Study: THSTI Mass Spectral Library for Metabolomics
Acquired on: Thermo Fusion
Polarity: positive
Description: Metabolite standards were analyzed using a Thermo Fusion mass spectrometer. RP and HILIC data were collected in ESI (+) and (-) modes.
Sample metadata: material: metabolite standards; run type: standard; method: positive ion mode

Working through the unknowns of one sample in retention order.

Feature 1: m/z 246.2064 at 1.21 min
102.0912 | 100 C5H12NO+
246.2054 | 93 precursor
134.0320 | 29
135.0355 | 21
73.0283 | 19 C3H5O2+
85.0646 | 11 C5H9O+
159.0057 | 8
203.0316 | 7
84.0805 | 7 C5H10N+
123.1164 | 6 C9H15+
81.0696 | 6 C6H9+
201.0156 | 5
Best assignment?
Likely formula C13H27NO3 ([M+H]+, ion C13H28NO3+).

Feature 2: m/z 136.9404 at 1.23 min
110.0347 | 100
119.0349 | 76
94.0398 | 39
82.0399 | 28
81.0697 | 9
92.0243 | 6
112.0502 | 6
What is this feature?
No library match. No confident formula.

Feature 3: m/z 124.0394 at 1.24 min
124.0390 | 100 precursor
80.0494 | 29 C5H6N+
96.0443 | 24 C5H6NO+
78.0336 | 10 C5H4N+
83.0601 | 9
112.0390 | 5
70.0682 | 3
Which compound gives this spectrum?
[M+H]+ of C6H5NO2; probably nicotinic acid, O=C(O)c1cccnc1 or a near isomer.
Candidates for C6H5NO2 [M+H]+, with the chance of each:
  nicotinic acid, O=C(O)c1cccnc1: 0.49
  Isonicotinic acid, O=C(O)c1ccncc1: 0.07
  1,4-dihydrofuro[3,4-b]pyrrol-6-one, O=C1OCc2cc[nH]c21: 0.03
  other: 0.41

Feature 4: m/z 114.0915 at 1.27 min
114.0911 | 100 precursor
79.0541 | 12 C6H7+
97.0278 | 10
96.0805 | 9 C6H10N+
69.0696 | 5 C5H9+
86.0962 | 3 C5H12N+
91.0571 | 2
97.0644 | 2 C6H9O+
95.0484 | 1
Identity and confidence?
Tentatively Caprolactam, OC1=NCCCCC1 (C6H11NO, [M+H]+). A better scan would help confirm this.
Candidates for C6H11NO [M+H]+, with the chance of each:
  Caprolactam, OC1=NCCCCC1: 0.67
  other: 0.33

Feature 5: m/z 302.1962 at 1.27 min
102.0911 | 100 C5H12NO+
302.1947 | 45 precursor
123.1163 | 23 C9H15+
81.0696 | 17 C6H9+
134.0316 | 11
84.0805 | 7 C5H10N+
79.0380 | 5
128.1064 | 5 C7H14NO+
241.0941 | 4
122.9245 | 4
156.0136 | 4
Which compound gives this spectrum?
Tentatively CC1(C)CC(OC(=O)CCC(=O)O)CC(C)(C)N1CCO (C15H27NO5, [M+H]+).
Candidates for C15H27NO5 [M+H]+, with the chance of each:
  CC1(C)CC(OC(=O)CCC(=O)O)CC(C)(C)N1CCO: 0.64
  CC1(C)CC(O)CC(C)(C)N1CCOC(=O)CCC(=O)O: 0.05
  CCON1C(C)(C)CC(OC(=O)CCC(=O)O)CC1(C)C: 0.04
  CC(O)N1C(C)(C)CC(OC(=O)CCC(=O)O)CC1(C)C: 0.03
  other: 0.24

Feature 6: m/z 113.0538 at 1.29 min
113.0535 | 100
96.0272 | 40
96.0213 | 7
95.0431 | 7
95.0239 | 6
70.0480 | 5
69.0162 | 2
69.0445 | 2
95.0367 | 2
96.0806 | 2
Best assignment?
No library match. No confident formula. Losses from the precursor: NH3 to 96.0272, H2O to 95.0431, HNCO to 70.0480.

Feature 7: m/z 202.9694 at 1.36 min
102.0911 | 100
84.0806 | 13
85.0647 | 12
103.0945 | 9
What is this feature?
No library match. No confident formula.

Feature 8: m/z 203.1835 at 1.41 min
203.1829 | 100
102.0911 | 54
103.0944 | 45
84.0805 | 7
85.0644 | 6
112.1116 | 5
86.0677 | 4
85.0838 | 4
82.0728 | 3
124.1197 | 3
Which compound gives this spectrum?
Likely 4-Hydroxy-1-(2-hydroxyethyl)-2,2,6,6-tetramethylpiperidine, CC1(C)CC(O)CC(C)(C)N1CCO (C11H23NO2, [M+H]+). What was isolated is the M+1 isotope of that ion.
